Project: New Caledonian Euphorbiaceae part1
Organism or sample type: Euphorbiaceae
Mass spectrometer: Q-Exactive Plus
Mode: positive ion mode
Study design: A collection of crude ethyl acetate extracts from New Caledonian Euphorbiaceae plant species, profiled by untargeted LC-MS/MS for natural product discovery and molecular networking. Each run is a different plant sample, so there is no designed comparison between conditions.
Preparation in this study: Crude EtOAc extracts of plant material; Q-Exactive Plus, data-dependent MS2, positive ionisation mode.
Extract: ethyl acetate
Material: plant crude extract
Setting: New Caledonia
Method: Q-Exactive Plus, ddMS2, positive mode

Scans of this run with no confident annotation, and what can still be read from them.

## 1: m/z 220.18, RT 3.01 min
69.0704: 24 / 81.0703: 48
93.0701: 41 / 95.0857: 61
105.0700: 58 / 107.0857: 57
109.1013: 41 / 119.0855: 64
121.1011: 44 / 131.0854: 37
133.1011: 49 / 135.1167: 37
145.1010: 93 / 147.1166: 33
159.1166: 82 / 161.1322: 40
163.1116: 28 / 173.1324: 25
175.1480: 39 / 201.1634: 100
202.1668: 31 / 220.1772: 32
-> By mass alone: 173.1324 C13H17+, 161.1322 C12H17+, 147.1166 C11H15+, 135.1167 C10H15+, 131.0854 C10H11+, 119.0855 C9H11+, 109.1013 C8H13+, 107.0857 C8H11+, 105.0700 C8H9+, 95.0857 C7H11+, 93.0701 C7H9+, 81.0703 C6H9+, 69.0704 C5H9+.

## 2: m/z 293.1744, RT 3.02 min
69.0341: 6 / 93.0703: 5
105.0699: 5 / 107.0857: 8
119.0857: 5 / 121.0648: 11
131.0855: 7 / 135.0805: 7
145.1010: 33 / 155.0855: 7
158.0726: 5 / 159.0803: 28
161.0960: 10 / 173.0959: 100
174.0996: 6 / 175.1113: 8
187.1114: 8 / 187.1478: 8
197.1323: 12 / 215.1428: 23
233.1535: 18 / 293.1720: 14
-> By mass alone: 135.0805 C9H11O+, 131.0855 C10H11+, 121.0648 C8H9O+, 119.0857 C9H11+, 107.0857 C8H11+, 69.0341 C4H5O+.

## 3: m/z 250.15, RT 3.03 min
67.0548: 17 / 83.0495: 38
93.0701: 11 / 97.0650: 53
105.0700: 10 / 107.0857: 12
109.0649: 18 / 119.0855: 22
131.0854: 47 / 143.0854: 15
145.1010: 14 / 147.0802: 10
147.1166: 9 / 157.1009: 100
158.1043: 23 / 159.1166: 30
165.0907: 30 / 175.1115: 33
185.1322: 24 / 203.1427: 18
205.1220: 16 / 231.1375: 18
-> No confident match or formula.

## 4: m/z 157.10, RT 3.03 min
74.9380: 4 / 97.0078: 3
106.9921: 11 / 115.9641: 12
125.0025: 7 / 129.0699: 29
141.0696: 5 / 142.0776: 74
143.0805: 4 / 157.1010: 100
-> By mass alone: 141.0696 C11H9+, 129.0699 C10H9+.

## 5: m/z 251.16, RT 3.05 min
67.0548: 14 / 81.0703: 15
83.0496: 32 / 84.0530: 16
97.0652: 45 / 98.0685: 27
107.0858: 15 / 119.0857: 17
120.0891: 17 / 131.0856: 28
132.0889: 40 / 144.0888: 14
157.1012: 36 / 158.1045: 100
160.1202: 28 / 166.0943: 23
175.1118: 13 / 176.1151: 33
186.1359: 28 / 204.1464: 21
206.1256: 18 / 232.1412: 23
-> By mass alone: 81.0703 C6H9+, 67.0548 C5H7+.

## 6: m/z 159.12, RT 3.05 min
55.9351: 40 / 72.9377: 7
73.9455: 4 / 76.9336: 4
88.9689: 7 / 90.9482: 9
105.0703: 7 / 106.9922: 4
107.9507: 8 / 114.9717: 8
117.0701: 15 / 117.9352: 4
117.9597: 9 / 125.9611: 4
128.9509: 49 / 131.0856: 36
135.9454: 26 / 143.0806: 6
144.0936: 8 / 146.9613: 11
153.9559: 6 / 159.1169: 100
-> Unknown.

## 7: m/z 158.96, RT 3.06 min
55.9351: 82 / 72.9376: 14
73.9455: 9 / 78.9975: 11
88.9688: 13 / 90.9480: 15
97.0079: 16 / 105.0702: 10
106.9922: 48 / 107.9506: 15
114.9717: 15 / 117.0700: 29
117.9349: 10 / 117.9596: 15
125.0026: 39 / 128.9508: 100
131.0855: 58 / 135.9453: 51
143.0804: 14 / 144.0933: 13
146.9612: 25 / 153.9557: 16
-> Reads as inorganic or metal-containing ion.

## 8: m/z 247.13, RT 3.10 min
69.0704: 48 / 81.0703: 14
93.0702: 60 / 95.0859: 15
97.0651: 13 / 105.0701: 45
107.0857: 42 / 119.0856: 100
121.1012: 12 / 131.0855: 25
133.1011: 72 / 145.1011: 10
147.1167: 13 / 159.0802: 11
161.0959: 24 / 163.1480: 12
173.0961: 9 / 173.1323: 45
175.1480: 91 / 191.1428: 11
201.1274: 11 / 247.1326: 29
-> By mass alone: 163.1480 C12H19+, 147.1167 C11H15+, 119.0856 C9H11+, 107.0857 C8H11+, 105.0701 C8H9+, 97.0651 C6H9O+, 95.0859 C7H11+, 93.0702 C7H9+, 81.0703 C6H9+, 69.0704 C5H9+.

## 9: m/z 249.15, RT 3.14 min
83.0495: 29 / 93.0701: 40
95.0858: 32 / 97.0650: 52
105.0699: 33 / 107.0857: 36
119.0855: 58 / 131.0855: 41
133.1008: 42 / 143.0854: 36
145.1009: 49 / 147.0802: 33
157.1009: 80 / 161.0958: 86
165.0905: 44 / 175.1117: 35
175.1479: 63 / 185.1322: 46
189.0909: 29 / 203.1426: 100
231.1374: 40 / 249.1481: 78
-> By mass alone: 157.1009 C12H13+, 143.0854 C11H11+, 131.0855 C10H11+, 119.0855 C9H11+, 107.0857 C8H11+, 105.0699 C8H9+, 97.0650 C6H9O+, 95.0858 C7H11+, 93.0701 C7H9+, 83.0495 C5H7O+.

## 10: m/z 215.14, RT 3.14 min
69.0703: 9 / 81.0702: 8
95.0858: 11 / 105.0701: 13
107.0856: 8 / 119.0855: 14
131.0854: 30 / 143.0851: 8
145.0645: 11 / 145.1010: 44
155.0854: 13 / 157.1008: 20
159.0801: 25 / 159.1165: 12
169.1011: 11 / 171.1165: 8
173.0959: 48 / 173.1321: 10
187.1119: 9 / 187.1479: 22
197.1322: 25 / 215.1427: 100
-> By mass alone: 173.1321 C13H17+, 171.1165 C13H15+, 169.1011 C13H13+, 157.1008 C12H13+, 155.0854 C12H11+, 143.0851 C11H11+, 119.0855 C9H11+, 107.0856 C8H11+, 105.0701 C8H9+, 95.0858 C7H11+, 81.0702 C6H9+, 69.0703 C5H9+.

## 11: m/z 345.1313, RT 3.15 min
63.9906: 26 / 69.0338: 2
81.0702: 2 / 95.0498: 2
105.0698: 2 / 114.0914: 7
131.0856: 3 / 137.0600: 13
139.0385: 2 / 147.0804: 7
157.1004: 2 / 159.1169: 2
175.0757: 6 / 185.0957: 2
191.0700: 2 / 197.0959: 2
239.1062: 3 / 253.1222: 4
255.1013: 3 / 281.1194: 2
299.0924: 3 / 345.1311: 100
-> By mass alone: 137.0600 C8H9O2+, 131.0856 C10H11+, 114.0914 C6H12NO+, 105.0698 C8H9+, 95.0498 C6H7O+, 81.0702 C6H9+, 69.0338 C4H5O+.

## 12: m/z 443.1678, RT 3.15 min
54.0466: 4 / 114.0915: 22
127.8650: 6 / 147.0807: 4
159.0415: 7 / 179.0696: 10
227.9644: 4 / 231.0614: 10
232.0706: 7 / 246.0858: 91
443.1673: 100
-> By mass alone: 114.0915 C6H12NO+.

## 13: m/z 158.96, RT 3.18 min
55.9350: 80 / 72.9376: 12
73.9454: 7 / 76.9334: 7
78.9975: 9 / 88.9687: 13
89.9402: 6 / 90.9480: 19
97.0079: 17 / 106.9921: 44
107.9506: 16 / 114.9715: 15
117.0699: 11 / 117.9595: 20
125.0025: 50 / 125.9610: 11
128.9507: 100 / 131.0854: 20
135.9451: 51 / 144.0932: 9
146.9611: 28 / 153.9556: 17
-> Reads as inorganic or metal-containing ion.

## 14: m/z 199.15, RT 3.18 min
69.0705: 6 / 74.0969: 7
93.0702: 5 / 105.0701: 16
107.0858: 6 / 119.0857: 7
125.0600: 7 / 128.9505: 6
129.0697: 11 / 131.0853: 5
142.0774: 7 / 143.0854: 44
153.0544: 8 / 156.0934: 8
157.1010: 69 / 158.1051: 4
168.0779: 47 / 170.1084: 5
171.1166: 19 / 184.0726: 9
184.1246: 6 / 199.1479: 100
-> By mass alone: 143.0854 C11H11+, 119.0857 C9H11+, 107.0858 C8H11+, 105.0701 C8H9+, 93.0702 C7H9+, 69.0705 C5H9+.

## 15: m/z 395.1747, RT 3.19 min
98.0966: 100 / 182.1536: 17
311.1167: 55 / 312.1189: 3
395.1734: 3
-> By mass alone: 98.0966 C6H12N+.

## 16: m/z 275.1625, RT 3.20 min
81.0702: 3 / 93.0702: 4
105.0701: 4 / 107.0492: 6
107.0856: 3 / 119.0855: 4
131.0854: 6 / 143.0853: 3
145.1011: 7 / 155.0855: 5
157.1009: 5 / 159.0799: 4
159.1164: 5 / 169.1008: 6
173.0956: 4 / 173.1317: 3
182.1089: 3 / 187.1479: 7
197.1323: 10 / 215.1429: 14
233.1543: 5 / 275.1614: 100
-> By mass alone: 169.1008 C13H13+, 157.1009 C12H13+, 155.0855 C12H11+, 143.0853 C11H11+, 131.0854 C10H11+, 119.0855 C9H11+, 107.0856 C8H11+, 107.0492 C7H7O+, 105.0701 C8H9+, 93.0702 C7H9+, 81.0702 C6H9+.

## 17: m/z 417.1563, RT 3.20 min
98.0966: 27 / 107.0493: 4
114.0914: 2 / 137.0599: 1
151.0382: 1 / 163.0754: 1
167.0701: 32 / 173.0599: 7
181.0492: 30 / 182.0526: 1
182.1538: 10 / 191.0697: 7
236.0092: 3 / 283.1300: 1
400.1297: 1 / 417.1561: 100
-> By mass alone: 114.0914 C6H12NO+, 107.0493 C7H7O+, 98.0966 C6H12N+.

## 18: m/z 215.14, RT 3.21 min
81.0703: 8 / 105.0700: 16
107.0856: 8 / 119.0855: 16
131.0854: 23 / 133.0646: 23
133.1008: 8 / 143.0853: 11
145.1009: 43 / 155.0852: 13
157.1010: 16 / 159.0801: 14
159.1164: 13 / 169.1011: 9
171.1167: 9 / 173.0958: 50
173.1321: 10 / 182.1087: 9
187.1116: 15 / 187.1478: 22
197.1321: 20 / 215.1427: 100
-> By mass alone: 173.1321 C13H17+, 171.1167 C13H15+, 169.1011 C13H13+, 157.1010 C12H13+, 155.0852 C12H11+, 143.0853 C11H11+, 119.0855 C9H11+, 107.0856 C8H11+, 105.0700 C8H9+, 81.0703 C6H9+.

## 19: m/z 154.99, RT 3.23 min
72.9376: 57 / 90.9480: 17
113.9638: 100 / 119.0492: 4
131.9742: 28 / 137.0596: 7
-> Reads as inorganic or metal-containing ion.

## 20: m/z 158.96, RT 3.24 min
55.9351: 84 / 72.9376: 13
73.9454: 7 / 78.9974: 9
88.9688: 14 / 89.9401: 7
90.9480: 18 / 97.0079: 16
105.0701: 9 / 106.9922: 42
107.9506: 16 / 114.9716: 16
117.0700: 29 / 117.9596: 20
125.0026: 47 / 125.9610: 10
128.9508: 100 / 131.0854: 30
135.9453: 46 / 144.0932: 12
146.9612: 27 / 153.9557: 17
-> Reads as inorganic or metal-containing ion.

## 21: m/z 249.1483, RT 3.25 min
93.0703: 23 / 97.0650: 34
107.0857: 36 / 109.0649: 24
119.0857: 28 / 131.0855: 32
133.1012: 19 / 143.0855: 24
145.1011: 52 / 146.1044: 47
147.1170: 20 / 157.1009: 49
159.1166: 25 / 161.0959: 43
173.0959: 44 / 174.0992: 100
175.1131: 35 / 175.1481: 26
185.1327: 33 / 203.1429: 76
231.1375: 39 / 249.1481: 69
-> By mass alone: 157.1009 C12H13+, 147.1170 C11H15+, 143.0855 C11H11+, 131.0855 C10H11+, 119.0857 C9H11+, 109.0649 C7H9O+, 107.0857 C8H11+, 97.0650 C6H9O+, 93.0703 C7H9+.

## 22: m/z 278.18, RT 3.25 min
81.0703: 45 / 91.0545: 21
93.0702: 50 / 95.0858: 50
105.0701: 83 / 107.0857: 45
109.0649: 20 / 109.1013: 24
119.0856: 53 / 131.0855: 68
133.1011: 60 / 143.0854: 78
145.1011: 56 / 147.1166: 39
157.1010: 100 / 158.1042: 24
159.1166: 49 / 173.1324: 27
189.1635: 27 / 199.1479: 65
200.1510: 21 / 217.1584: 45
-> Not annotated.
